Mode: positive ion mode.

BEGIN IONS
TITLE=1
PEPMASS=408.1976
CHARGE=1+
129.1022 36
132.1019 16 C6H14NO2+
147.1128 26 C6H15N2O2+
187.1077 20 C8H15N2O3+
199.1077 71 C9H15N2O3+
212.0917 56 C10H14NO4+
227.1027 60 C10H15N2O4+
229.1184 100 C10H17N2O4+
246.1448 27 C10H20N3O4+
271.1289 35 C12H19N2O5+
288.1555 30 C12H22N3O5+
293.1132 33 C14H17N2O5+
311.1602 17 C15H23N2O5+ (CH7NO4 lost)
325.1395 73 C15H21N2O6+ (CH9NO3 lost)
END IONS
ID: Likely formula C16H29N3O9 ([M+H]+, ion C16H30N3O9+). Confidence 0.76. Observed at 56 s.

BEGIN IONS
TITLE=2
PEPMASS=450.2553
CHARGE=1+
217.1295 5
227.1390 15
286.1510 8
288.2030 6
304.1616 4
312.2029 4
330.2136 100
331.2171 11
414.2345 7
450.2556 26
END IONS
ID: Unassigned. Observed at 51 s.

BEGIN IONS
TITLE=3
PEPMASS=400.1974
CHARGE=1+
110.0713 43 C5H8N3+
158.0924 7 C6H12N3O2+
166.0533 17 C11H6N2+•
175.1191 7 C6H15N4O2+
183.1493 6 C10H19N2O+
207.1127 7 C11H15N2O2+
235.1190 71 C11H15N4O2+
263.1390 82 C14H19N2O3+
264.1428 9
364.1768 100 C20H22N5O2+ (2 H2O lost)
365.1802 15
382.1873 39 C20H24N5O3+ (H2O lost)
383.1902 7
400.1978 6 precursor
END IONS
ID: Tentatively NC(Cc1cnc[nH]1)C(=O)N1CCCC1C(=O)NC(Cc1ccccc1)C(=O)O or a related isomer (C20H25N5O4, [M+H]+). Class: Polypeptides. Confidence 0.62. Observed at 61 s.
Ranked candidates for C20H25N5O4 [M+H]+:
NC(Cc1cnc[nH]1)C(=O)N1CCCC1C(=O)NC(Cc1ccccc1)C(=O)O, p=0.62
other, p=0.38

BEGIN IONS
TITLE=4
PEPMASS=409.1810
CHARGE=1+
129.1022 86
136.0757 23
199.1076 74 C9H15N2O3+
200.1112 14
227.1026 61 C10H15N2O4+
229.1183 29 C10H17N2O4+
247.1288 17 C10H19N2O5+
247.1441 16 C14H19N2O2+
292.1655 16
293.1132 27 C14H17N2O5+
311.1600 27 C15H23N2O5+ (CH6O5 lost)
325.1393 100 C15H21N2O6+ (CH8O4 lost)
326.1428 16
373.1607 25 C16H25N2O8+ (2 H2O lost)
END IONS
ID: Likely formula C16H28N2O10 ([M+H]+, ion C16H29N2O10+). Confidence 0.84. Observed at 52 s.

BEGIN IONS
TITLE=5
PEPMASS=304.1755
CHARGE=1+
128.1070 3 C7H14NO+
132.1019 4 C6H14NO2+
145.0971 9 C6H13N2O2+
159.1129 2 C7H15N2O2+
173.0920 6
187.1441 11 C9H19N2O2+
217.1336 4 C13H17N2O+ (C2H5N3O lost)
240.1344 2
244.1445 5 C14H18N3O+ (CH4N2O lost)
245.1285 52 C14H17N2O2+ (CH5N3 lost)
246.1320 4
287.1502 16 C15H19N4O2+ (NH3 lost)
304.1768 100 precursor
END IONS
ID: Tentatively N=C(N)NCCCC1NC(=O)C(Cc2ccccc2)NC1=O or a related isomer (C15H21N5O2, [M+H]+). Class: Carboxylic acids and derivatives. Confidence 0.61. Observed at 59 s.
Ranked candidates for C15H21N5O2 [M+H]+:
N=C(N)NCCCC1NC(=O)C(Cc2ccccc2)NC1=O, p=0.61
other, p=0.39

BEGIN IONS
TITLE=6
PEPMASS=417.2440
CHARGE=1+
129.1022 9
157.1084 5 C6H13N4O+
173.1284 8 C8H17N2O2+
185.1649 6 C10H21N2O+
189.1232 6 C8H17N2O3+
199.1804 8 C11H23N2O+
201.1232 5 C9H17N2O3+
203.1025 8 C8H15N2O4+
241.1293 5 C10H17N4O3+
286.1517 7 C11H20N5O4+
287.1350 7 C11H19N4O5+
304.1619 25 C11H22N5O5+
400.2194 9 C17H30N5O6+ (NH3 lost)
417.2457 100 precursor
END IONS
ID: Likely formula C17H32N6O6 ([M+H]+, ion C17H33N6O6+). Confidence 0.82. Observed at 55 s.

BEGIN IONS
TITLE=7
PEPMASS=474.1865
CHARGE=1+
129.1022 8
136.0757 100
137.0789 5
148.0604 10 C5H10NO4+
185.1649 15 C10H21N2O+
213.1596 5 C11H21N2O2+
229.1183 6 C10H17N2O4+
245.0769 5 C9H13N2O6+
247.1291 5 C10H19N2O5+
263.0874 14 C9H15N2O7+
299.1390 78 C17H19N2O3+
300.1425 11
311.1237 19 C14H19N2O6+
327.1340 5 C18H19N2O4+
END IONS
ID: Tentatively Tyr-Tyr-Glu, NC(Cc1ccc(O)cc1)C(=O)NC(Cc1ccc(O)cc1)C(=O)NC(CCC(=O)O)C(=O)O or a related isomer (C23H27N3O8, [M+H]+). Class: Polypeptides. Confidence 0.53. Observed at 60 s.
Ranked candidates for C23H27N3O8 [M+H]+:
Tyr-Tyr-Glu, NC(Cc1ccc(O)cc1)C(=O)NC(Cc1ccc(O)cc1)C(=O)NC(CCC(=O)O)C(=O)O, p=0.53
other, p=0.47

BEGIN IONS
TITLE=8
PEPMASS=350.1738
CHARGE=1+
101.0710 5 C4H9N2O+
116.0706 18 C5H10NO2+
132.1019 5 C6H14NO2+
136.0757 8
150.0583 8 C5H12NO2S+
173.1284 100 C8H17N2O2+
174.1318 6
189.1233 4 C8H17N2O3+
191.0848 7 C7H15N2O2S+
201.1232 21 C9H17N2O3+
207.1128 13 C11H15N2O2+
219.0797 4 C8H15N2O3S+
231.1339 6 C10H19N2O4+
END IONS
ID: Likely formula C14H27N3O5S ([M+H]+, ion C14H28N3O5S+). Class: Carboxylic acids and derivatives. Confidence 0.87. Observed at 62 s.
Ranked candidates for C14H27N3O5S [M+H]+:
Thr-Val-Met, CSCCC(NC(=O)C(NC(=O)C(N)C(C)O)C(C)C)C(=O)O, p=0.15
other, p=0.85

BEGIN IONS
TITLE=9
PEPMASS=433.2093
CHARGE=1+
116.0706 5 C5H10NO2+
146.0600 7 C9H8NO+
153.1022 8 C8H13N2O+
181.0971 9 C9H13N2O2+
187.1441 4 C9H19N2O2+
188.0705 100 C11H10NO2+
189.0740 7
201.0867 4 C8H13N2O4+
205.0971 32 C11H13N2O2+
229.1545 6 C11H21N2O3+
245.0954 38 C10H17N2O3S+
336.1586 5 C13H26N3O5S+ (C5H7NO lost)
369.2136 6 C17H29N4O5+ (CH4OS lost)
433.2112 6 precursor
END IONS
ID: Ion formula probably C18H33N4O6S+. Confidence 0.75. Observed at 59 s.

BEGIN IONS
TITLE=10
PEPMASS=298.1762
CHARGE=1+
116.0706 8 C5H10NO2+
120.0807 5
136.0756 6
167.1543 100 C10H19N2+
168.1578 5
173.1282 5 C8H17N2O2+
181.1334 4 C10H17N2O+
195.1491 73 C11H19N2O+
201.1232 51 C9H17N2O3+ (C5H7NO lost)
209.1284 5 C11H17N2O2+ (C3H7NO2 lost)
223.1441 60 C12H19N2O2+ (C2H5NO2 lost)
224.1485 5
254.1499 5 C12H20N3O3+ (C2H4O lost)
298.1761 46 precursor
END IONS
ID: Ion formula probably C14H24N3O4+. Confidence 0.52. Observed at 49 s.

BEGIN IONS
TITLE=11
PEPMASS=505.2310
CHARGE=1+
129.1022 9
148.0605 6 C5H10NO4+
181.0972 6 C9H13N2O2+
209.1285 6 C11H17N2O2+
233.1285 17 C13H17N2O2+
245.0782 6
245.1132 100 C10H17N2O5+
246.1168 7
261.1233 6 C14H17N2O3+
261.1444 8 C11H21N2O5+
294.1812 5 C15H24N3O3+
358.1788 7 C16H28N3O4S+
441.2339 14 C20H33N4O7+ (CH4OS lost)
505.2315 8 precursor
END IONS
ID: Likely formula C21H36N4O8S ([M+H]+, ion C21H37N4O8S+). This scan alone may not settle the call. Confidence 0.73. Observed at 60 s.

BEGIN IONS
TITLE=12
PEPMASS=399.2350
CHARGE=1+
110.0713 10 C5H8N3+
116.0707 6 C5H10NO2+
157.0972 8 C7H13N2O2+
158.0924 15 C6H12N3O2+
166.0533 18 C11H6N2+•
175.1190 15 C6H15N4O2+
207.1130 8 C11H15N2O2+
213.1232 5 C10H17N2O3+
235.1190 18 C11H15N4O2+
263.1389 16 C14H19N2O3+
315.1342 10
364.1769 21
382.1874 9
399.2353 100 precursor
END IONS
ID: Likely formula C17H30N6O5 ([M+H]+, ion C17H31N6O5+). This scan alone may not settle the call. Confidence 0.90. Observed at 59 s.

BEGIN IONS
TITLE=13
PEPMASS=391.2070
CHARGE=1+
116.0706 11 C5H10NO2+
129.1022 21
149.0233 16 C8H5O3+
215.1390 9 C10H19N2O3+
217.1346 8
229.1547 20 C11H21N2O3+
230.1387 29 C11H20NO4+
244.1656 13
307.1652 90 C16H23N2O4+ (CH8O4 lost)
308.1691 8
337.1758 8 C17H25N2O5+ (3 H2O lost)
355.1864 100 C17H27N2O6+ (2 H2O lost)
356.1902 14
373.1970 23 C17H29N2O7+ (H2O lost)
END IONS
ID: Ion formula probably C17H31N2O8+. Confidence 0.76. Observed at 53 s.

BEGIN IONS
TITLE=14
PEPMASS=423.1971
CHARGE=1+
128.1069 100 C7H14NO+
129.1101 5
136.0757 5
148.0604 18 C5H10NO4+
190.0709 6 C7H12NO5+
249.1598 7 C14H21N2O2+
257.1495 10 C12H21N2O4+
261.1445 27 C11H21N2O5+
285.1444 7 C13H21N2O5+
303.1550 84 C13H23N2O6+
304.1585 9
339.1551 28 C16H23N2O6+ (CH8O4 lost)
369.1657 5 C17H25N2O7+ (3 H2O lost)
387.1760 5 C17H27N2O8+ (2 H2O lost)
END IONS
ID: Tentatively N-Fructosyl isoleucylglutamate, CCC(C)C(NCC1(O)OCC(O)C(O)C1O)C(=O)NC(CCC(=O)O)C(=O)O or a related isomer (C17H30N2O10, [M+H]+). Confidence 0.52. Observed at 62 s.

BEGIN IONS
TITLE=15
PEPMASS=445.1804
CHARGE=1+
116.0706 8 C5H10NO2+
129.1022 17
136.0757 26
166.0863 11 C9H12NO2+
177.1023 9 C10H13N2O+
178.0863 48 C10H12NO2+
215.1392 24 C10H19N2O3+
223.1078 17 C11H15N2O3+
229.1549 8 C11H21N2O3+
283.1286 19 C13H19N2O5+
307.1275 28
325.1375 100
326.1408 8
361.1392 11 C18H21N2O6+ (CH8O4 lost)
END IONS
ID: Likely formula C19H28N2O10 ([M+H]+, ion C19H29N2O10+). Confidence 0.85. Observed at 55 s.

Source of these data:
Sample origin: Mycobacterium sp. OK889
MS platform: Q Exactive
Method: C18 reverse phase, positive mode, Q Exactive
Medium: R2A
Strain: Mycobacterium sp. OK889
Material: culture supernatant
Extract: methanol-water (1:1)
Data set: Populus trees 153 microbial isolates
MassIVE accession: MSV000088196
